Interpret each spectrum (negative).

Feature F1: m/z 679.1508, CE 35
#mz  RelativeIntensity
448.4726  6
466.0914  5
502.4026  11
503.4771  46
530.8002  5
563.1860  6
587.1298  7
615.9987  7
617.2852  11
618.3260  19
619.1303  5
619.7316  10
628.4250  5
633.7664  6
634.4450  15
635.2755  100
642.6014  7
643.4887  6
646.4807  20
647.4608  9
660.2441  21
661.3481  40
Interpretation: Best ion formula, uncertain: C30H31O18-. Some main peaks are unassigned, so the spectrum may be mixed. tR 3160 s.

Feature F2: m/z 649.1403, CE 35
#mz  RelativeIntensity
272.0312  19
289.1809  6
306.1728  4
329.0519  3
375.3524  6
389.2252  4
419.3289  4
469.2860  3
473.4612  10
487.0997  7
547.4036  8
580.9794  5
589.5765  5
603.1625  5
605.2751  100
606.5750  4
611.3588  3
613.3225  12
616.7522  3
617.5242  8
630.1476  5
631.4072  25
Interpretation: Best ion formula, uncertain: C29H29O17-. Some main peaks are unassigned, so the spectrum may be mixed. tR 3335 s.

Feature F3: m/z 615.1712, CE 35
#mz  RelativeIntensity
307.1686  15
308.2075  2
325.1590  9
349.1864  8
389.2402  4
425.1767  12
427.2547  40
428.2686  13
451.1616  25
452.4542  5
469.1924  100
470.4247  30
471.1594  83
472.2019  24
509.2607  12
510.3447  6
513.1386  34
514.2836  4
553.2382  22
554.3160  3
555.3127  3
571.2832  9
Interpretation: The ion is C30H31O14-. A better scan would help confirm this. Some main peaks are unassigned, so the spectrum may be mixed. tR 3362 s.

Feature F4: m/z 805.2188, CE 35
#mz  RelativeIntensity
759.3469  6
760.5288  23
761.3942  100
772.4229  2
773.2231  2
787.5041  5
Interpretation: Best ion formula, uncertain: C37H41O20-. A better scan would help confirm this. Some main peaks are unassigned, so the spectrum may be mixed. tR 3274 s.

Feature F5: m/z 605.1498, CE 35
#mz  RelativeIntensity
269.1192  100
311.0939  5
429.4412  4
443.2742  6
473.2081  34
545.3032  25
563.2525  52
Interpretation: The ion is C28H29O15-. A better scan would help confirm this. Some main peaks are unassigned, so the spectrum may be mixed. tR 3240 s.

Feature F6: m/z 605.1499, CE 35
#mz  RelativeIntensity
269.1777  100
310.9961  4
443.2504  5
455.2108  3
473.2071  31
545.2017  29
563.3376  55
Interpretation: Best ion formula, uncertain: C28H29O15-. A better scan would help confirm this. Some main peaks are unassigned, so the spectrum may be mixed. tR 3204 s.

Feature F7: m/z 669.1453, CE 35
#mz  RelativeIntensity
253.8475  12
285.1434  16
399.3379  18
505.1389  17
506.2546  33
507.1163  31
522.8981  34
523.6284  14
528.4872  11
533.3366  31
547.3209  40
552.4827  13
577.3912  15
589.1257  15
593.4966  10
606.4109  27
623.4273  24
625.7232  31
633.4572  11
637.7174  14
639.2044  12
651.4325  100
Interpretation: Best ion formula, uncertain: C32H29O16-. Some main peaks are unassigned, so the spectrum may be mixed. tR 3271 s.

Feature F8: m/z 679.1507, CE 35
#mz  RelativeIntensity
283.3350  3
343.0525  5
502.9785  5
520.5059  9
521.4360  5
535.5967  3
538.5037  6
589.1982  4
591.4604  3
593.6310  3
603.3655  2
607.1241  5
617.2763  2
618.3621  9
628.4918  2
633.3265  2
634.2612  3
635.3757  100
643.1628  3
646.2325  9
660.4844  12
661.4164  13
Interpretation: Best ion formula, uncertain: C30H31O18-. Some main peaks are unassigned, so the spectrum may be mixed. tR 3217 s.

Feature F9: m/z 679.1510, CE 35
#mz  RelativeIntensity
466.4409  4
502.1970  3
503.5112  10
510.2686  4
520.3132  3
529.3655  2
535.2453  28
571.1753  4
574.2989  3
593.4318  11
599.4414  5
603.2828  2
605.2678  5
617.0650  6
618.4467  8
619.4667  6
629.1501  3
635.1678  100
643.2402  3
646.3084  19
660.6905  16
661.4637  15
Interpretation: Best ion formula, uncertain: C30H31O18-. tR 3185 s.

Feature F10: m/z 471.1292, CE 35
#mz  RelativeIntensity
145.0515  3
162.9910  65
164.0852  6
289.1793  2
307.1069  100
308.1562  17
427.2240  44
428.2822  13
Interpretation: The ion is C24H23O10-. A better scan would help confirm this. Some main peaks are unassigned, so the spectrum may be mixed. tR 3333 s.

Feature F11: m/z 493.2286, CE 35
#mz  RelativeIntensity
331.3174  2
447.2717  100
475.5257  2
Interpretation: Best ion formula, uncertain: C22H37O12-. A better scan would help confirm this. Some main peaks are unassigned, so the spectrum may be mixed. tR 3167 s.

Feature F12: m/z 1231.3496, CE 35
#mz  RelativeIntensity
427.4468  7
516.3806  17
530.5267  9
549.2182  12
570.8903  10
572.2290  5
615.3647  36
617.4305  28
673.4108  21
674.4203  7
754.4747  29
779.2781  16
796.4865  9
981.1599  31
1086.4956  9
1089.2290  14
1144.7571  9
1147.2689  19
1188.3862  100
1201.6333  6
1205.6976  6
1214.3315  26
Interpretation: Best ion formula, uncertain: C60H63O28-. This ion alone may not settle the call. Some main peaks are unassigned, so the spectrum may be mixed. tR 3352 s.

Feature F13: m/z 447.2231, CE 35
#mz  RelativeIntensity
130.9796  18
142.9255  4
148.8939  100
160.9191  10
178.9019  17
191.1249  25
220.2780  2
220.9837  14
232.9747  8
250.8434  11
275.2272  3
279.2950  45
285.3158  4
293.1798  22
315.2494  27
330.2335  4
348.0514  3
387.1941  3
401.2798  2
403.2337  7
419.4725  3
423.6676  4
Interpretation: The ion is C21H35O10-. A better scan would help confirm this. Some main peaks are unassigned, so the spectrum may be mixed. tR 3170 s.

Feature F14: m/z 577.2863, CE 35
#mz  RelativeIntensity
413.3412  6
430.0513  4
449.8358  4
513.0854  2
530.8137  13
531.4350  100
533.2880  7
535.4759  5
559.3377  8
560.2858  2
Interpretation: Best ion formula, uncertain: C27H45O13-. A better scan would help confirm this. Some main peaks are unassigned, so the spectrum may be mixed. tR 3251 s.

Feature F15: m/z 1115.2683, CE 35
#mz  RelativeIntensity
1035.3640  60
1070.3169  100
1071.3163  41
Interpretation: Best ion formula, uncertain: C54H51O26-. This ion alone may not settle the call. Some main peaks are unassigned, so the spectrum may be mixed. tR 3367 s.

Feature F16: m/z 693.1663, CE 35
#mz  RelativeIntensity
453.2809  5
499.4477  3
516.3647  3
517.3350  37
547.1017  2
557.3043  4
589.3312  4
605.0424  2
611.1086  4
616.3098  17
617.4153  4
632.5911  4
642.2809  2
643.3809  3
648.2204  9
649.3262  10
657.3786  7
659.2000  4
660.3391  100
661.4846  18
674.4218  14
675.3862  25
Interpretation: Best ion formula, uncertain: C31H33O18-. This ion alone may not settle the call. Some main peaks are unassigned, so the spectrum may be mixed. tR 3149 s.

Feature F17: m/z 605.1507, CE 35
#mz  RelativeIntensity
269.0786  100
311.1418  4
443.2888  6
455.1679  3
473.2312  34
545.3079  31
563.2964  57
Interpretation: The ion is C28H29O15-. A better scan would help confirm this. Some main peaks are unassigned, so the spectrum may be mixed. tR 3176 s.

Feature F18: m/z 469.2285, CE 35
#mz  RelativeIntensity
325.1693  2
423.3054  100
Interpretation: Best ion formula, uncertain: C20H37O12-. This ion alone may not settle the call. Some main peaks are unassigned, so the spectrum may be mixed. tR 3160 s.

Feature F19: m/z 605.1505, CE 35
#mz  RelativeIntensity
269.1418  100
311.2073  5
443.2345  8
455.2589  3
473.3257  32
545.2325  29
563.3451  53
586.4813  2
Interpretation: The ion is C28H29O15-. A better scan would help confirm this. Some main peaks are unassigned, so the spectrum may be mixed. tR 3266 s.

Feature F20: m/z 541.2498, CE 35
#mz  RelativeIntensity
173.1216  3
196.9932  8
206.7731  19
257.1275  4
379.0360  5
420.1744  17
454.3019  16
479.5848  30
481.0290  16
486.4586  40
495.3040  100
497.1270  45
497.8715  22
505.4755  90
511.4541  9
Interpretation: Best ion formula, uncertain: C23H41O14-. Some main peaks are unassigned, so the spectrum may be mixed. tR 3241 s.

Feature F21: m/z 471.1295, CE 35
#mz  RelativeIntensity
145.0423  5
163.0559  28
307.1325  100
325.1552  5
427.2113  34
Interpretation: The ion is C24H23O10-. A better scan would help confirm this. tR 3359 s.

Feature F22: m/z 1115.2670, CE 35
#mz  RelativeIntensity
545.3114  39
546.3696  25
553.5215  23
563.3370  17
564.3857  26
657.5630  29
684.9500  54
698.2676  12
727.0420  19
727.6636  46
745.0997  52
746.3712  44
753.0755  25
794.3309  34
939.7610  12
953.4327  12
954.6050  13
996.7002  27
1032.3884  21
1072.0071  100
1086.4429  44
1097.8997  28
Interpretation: Best ion formula, uncertain: C54H51O26-. Some main peaks are unassigned, so the spectrum may be mixed. tR 3304 s.

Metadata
Listed for the study as a whole: Petroselinum crispum, blank sample
MS platform: LTQ-FT (Thermo Fisher Scientific)
Sample metadata: treatment: cultivation shelf grown; cultivar: Paramount; tissue: shoot
Study: LC-MS analysis of parsley
Repository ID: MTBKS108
